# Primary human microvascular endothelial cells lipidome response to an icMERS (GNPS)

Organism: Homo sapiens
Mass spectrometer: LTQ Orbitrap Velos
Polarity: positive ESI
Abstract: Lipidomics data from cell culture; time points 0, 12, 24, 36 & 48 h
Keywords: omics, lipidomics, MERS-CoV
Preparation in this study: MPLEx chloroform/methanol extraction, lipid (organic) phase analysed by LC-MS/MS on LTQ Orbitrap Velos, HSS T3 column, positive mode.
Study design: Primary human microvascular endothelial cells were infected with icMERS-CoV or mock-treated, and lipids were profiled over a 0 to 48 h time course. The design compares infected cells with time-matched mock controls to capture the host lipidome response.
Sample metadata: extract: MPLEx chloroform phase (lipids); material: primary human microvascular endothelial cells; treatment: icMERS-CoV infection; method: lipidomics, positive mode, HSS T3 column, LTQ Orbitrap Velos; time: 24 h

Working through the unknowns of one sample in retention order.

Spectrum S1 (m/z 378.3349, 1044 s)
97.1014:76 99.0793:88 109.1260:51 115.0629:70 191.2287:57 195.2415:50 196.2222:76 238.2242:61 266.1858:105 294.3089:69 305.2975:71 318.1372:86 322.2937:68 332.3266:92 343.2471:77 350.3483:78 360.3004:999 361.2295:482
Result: Best ion formula, uncertain: C24H44NO2+.
Peak formulas, by exact mass: 97.1014: C7H13+; 99.0793: C6H11O+; 360.3004: C24H40O2+•

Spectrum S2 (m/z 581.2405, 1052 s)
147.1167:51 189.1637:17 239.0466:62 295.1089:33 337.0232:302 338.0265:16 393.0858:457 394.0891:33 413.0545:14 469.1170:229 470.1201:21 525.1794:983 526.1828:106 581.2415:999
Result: Neutral losses: C4H8 to 525.1794. Fragments with one fitting formula: 147.1167 C11H15+.

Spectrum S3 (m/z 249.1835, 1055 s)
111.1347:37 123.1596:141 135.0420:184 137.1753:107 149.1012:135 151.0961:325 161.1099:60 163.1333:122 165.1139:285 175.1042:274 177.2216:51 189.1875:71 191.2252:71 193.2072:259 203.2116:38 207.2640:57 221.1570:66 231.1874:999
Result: Best ion formula, uncertain: C16H25O2+. This scan alone may not settle the call. Some main peaks are unassigned, so the spectrum may be mixed.

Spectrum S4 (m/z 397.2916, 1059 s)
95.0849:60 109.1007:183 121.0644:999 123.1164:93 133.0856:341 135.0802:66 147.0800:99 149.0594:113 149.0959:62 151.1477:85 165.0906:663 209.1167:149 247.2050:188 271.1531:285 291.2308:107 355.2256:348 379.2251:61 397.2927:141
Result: [M+H]+ of C23H40O5; a weak lead is nonoxynol 4, CCCCCCCCCc1ccc(OCCOCCOCCOCCO)cc1 or something close to it.
Peak formulas, by exact mass: 95.0849: C7H11+; 109.1007: C8H13+; 121.0644: C8H9O+; 123.1164: C9H15+; 135.0802: C9H11O+; 147.0800: C10H11O+; 149.0594: C9H9O2+; 149.0959: C10H13O+; 151.1477: C11H19+; 165.0906: C10H13O2+; 209.1167: C12H17O3+; 247.2050: C17H27O+; 271.1531: C14H23O5+; 291.2308: C19H31O2+; 397.2927: C23H41O5+ (precursor)
Candidates for C23H40O5 [M+H]+, with the chance of each: nonoxynol 4, CCCCCCCCCc1ccc(OCCOCCOCCOCCO)cc1, p=0.08; CCCCCCC(C)(C)c1ccc(OCCOCCOCCOCCO)cc1, p=0.06; none of these, p=0.86

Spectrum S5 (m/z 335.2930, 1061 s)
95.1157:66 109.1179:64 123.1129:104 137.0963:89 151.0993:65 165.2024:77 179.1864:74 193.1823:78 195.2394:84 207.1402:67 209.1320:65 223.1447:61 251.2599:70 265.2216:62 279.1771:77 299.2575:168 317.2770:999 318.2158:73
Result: Composition C22H39O2+; not identified further. This scan alone may not settle the call. Some main peaks are unassigned, so the spectrum may be mixed.

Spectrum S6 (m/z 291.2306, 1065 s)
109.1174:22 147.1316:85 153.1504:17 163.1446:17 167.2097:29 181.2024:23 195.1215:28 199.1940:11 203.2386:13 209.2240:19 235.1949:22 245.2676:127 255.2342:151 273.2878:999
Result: Composition C19H31O2+; not identified further. This scan alone may not settle the call. Some main peaks are unassigned, so the spectrum may be mixed.

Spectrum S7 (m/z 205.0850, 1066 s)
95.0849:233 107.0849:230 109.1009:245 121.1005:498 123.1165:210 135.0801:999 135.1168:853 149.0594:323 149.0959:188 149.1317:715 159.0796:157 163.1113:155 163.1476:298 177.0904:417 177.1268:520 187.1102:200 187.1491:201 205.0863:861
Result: Composition C12H13O3+; not identified further.

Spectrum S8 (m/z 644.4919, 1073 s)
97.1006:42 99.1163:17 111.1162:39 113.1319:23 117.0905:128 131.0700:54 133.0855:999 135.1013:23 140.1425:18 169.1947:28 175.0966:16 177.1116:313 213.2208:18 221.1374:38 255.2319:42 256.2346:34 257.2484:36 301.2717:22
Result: [M+NH4]+ of C32H66O11; a weak lead is CCCCCCCCCCCCOCCOCCOCCOCCOCCOCCOCCOCCOCCOCCO or something close to it.
Peak formulas, by exact mass: 97.1006: C7H13+; 117.0905: C6H13O2+; 131.0700: C6H11O3+; 133.0855: C6H13O3+; 177.1116: C8H17O4+; 255.2319: C16H31O2+
Candidates for C32H66O11 [M+NH4]+, with the chance of each: CCCCCCCCCCCCOCCOCCOCCOCCOCCOCCOCCOCCOCCOCCO, p=0.70; none of these, p=0.30

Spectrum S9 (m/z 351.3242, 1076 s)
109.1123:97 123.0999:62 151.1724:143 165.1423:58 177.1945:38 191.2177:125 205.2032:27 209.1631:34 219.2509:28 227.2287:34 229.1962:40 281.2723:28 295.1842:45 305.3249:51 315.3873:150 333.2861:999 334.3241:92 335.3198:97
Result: Best ion formula, uncertain: C23H43O2+. This scan alone may not settle the call. Some main peaks are unassigned, so the spectrum may be mixed.

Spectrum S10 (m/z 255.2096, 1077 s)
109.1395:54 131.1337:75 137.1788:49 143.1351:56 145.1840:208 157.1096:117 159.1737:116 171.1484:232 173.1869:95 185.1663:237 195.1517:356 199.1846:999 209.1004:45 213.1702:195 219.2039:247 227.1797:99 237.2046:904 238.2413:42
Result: Best ion formula, uncertain: C19H27+. This ion alone may not settle the call. Some main peaks are unassigned, so the spectrum may be mixed.

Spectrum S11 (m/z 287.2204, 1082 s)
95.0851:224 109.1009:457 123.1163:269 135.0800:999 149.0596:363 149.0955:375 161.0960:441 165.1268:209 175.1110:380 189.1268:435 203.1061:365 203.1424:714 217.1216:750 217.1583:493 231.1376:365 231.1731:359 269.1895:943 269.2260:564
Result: Best ion formula, uncertain: C16H31O4+. This scan alone may not settle the call.

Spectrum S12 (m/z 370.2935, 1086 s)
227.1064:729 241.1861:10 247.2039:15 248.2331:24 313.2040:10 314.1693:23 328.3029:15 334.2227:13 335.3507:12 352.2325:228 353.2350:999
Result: Composition C21H40NO4+; not identified further. This scan alone may not settle the call. Some main peaks are unassigned, so the spectrum may be mixed.

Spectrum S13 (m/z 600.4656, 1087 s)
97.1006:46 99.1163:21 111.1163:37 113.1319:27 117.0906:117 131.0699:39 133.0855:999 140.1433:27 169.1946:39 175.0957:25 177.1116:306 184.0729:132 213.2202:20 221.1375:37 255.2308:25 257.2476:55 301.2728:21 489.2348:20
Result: [M+NH4]+ of C30H62O10; probably Polidocanol, CCCCCCCCCCCCOCCOCCOCCOCCOCCOCCOCCOCCOCCO or a near isomer. Likely class: Organooxygen compounds.
Peak formulas, by exact mass: 97.1006: C7H13+; 117.0906: C6H13O2+; 133.0855: C6H13O3+; 177.1116: C8H17O4+; 184.0729: C9H12O4+•; 257.2476: C16H33O2+
Candidates for C30H62O10 [M+NH4]+, with the chance of each: Polidocanol, CCCCCCCCCCCCOCCOCCOCCOCCOCCOCCOCCOCCOCCO, p=0.89; none of these, p=0.11

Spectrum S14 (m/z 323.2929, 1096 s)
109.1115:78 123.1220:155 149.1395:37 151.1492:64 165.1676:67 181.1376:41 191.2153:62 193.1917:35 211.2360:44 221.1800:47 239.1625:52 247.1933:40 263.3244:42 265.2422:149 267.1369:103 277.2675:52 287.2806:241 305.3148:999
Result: Best ion formula, uncertain: C21H39O2+. This scan alone may not settle the call. Some main peaks are unassigned, so the spectrum may be mixed.

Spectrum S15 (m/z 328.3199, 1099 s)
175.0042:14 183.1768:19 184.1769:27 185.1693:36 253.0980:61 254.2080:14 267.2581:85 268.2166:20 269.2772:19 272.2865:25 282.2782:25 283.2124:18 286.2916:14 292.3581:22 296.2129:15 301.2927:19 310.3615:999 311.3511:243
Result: Composition C20H42NO2+; not identified further. Some main peaks are unassigned, so the spectrum may be mixed.

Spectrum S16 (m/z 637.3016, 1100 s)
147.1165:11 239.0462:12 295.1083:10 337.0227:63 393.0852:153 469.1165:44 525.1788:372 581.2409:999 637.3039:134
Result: Tentative formulas, best first: C27H50NaO15+, score 0.73; C29H49O15+, score 0.17. If right, neutral C27H50O15, [M+Na]+. Under C27H50NaO15+: main product ions: 581.2409 C23H42NaO15+, 525.1788 C19H34NaO15+, 469.1165 C15H26NaO15+, 393.0852 C11H21O15+, 337.0227 C7H13O15+. Neutral losses: C4H8 to 581.2409.

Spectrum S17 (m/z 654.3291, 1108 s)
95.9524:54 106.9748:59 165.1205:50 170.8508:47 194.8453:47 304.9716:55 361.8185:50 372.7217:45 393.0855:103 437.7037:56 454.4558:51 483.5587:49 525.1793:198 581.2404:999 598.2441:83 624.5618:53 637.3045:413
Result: Best ion formula, uncertain: C33H54NO8P2+.
Peak formulas, by exact mass: 393.0855: C15H23O8P2+; 525.1793: C25H35O8P2+; 581.2404: C29H43O8P2+ loss of C4H11N; 637.3045: C33H51O8P2+ loss of NH3
Candidates for C33H50O8P2 [M+NH4]+, with the chance of each: CC(C)(C)c1ccc(OP2(=O)OCC3(CO2)COP(=O)(Oc2ccc(C(C)(C)C)cc2C(C)(C)C)OC3)c(C(C)(C)C)c1, p=0.33; none of these, p=0.67

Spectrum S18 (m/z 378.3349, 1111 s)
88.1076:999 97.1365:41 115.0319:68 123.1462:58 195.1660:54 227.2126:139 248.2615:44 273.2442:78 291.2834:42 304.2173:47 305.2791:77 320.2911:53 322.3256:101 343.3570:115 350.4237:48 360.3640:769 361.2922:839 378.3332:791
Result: Best ion formula, uncertain: C24H44NO2+. This scan alone may not settle the call. Some main peaks are unassigned, so the spectrum may be mixed.

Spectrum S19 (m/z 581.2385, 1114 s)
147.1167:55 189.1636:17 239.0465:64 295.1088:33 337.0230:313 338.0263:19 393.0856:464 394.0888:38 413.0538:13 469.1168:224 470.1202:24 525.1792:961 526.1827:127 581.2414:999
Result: Tentative formulas, best first: C23H42NaO15+, score 0.60. If right, neutral C23H42O15, [M+Na]+. Under C23H42NaO15+: fragment formulas: 525.1792 C19H34NaO15+, 469.1168 C15H26NaO15+, 393.0856 C11H21O15+, 337.0230 C7H13O15+, 147.1167 C11H15+.

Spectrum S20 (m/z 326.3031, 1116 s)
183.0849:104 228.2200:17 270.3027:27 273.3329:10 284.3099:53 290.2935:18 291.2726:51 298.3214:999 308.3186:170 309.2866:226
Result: Best ion formula, uncertain: C20H40NO2+. Some main peaks are unassigned, so the spectrum may be mixed.

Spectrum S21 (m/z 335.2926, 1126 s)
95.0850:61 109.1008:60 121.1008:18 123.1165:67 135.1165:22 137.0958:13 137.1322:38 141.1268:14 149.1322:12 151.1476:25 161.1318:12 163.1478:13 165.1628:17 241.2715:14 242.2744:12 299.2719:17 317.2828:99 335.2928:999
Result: Ion C22H39O2+, likely [M+H]+ of C22H38O2; structure open. Likely class: Fatty Acyls.
Peak formulas, by exact mass: 95.0850: C7H11+; 109.1008: C8H13+; 121.1008: C9H13+; 123.1165: C9H15+; 135.1165: C10H15+; 137.0958: C9H13O+; 137.1322: C10H17+; 141.1268: C9H17O+; 149.1322: C11H17+; 151.1476: C11H19+; 161.1318: C12H17+; 163.1478: C12H19+; 165.1628: C12H21+; 299.2719: C22H35+ loss of 2 H2O; 317.2828: C22H37O+ loss of H2O; 335.2928: C22H39O2+ (precursor)

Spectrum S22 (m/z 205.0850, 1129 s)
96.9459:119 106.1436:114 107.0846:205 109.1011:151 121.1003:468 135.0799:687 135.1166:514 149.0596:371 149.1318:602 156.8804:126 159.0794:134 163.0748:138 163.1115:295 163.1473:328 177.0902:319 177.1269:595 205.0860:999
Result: Best ion formula, uncertain: C12H13O3+.

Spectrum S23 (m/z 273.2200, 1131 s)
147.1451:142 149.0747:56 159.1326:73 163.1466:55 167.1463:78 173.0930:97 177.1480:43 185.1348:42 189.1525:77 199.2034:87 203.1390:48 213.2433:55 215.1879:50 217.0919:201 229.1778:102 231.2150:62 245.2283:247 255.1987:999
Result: Composition C19H29O+; not identified further. This scan alone may not settle the call. Some main peaks are unassigned, so the spectrum may be mixed.

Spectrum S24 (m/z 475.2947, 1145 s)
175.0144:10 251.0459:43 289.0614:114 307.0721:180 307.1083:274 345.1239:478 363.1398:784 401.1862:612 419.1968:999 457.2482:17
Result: Best ion formula, uncertain: C28H44O4P+. Some main peaks are unassigned, so the spectrum may be mixed.

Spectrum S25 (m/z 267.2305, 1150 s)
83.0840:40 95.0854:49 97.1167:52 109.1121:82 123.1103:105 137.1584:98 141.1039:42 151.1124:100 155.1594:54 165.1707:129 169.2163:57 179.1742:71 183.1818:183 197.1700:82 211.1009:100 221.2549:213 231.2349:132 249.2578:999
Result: Composition C17H31O2+; not identified further. This scan alone may not settle the call. Some main peaks are unassigned, so the spectrum may be mixed.
